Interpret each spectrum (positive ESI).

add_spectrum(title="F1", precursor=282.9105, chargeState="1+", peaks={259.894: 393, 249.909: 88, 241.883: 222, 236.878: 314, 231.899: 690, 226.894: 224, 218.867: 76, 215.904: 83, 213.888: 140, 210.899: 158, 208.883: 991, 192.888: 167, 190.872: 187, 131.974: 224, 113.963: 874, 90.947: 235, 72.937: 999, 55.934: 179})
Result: Likely inorganic or metal-containing ion. Estimated probability 0.80. It comes off at 13.8 min. Collision energy 35.

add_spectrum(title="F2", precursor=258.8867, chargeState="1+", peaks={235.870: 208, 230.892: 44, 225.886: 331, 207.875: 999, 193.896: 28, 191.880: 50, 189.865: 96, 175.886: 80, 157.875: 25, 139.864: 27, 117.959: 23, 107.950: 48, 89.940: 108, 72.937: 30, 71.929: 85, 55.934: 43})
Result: Likely inorganic or metal-containing ion. Estimated probability 0.80. It comes off at 13.8 min. Collision energy 35.

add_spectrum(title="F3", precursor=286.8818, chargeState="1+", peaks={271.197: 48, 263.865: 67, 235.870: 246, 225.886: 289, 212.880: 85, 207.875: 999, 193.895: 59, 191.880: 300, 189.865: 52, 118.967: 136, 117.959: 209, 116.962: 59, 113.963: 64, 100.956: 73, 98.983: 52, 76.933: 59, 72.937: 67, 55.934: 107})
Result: Likely inorganic or metal-containing ion. Estimated probability 0.80. It comes off at 13.9 min. Collision energy 35.

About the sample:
Organism or sample type: Homo sapiens
Instrument: Thermo Orbitrap Fusion Lumos Tribrid
Run details: treatment: CD19 CAR T cell therapy; material: bone marrow serum; time: day 28 after CAR T infusion; clinical group: leukemia, short-term responder to CD19 CAR T therapy; method: reversed-phase positive; sample source: Bone marrow serum
Dataset: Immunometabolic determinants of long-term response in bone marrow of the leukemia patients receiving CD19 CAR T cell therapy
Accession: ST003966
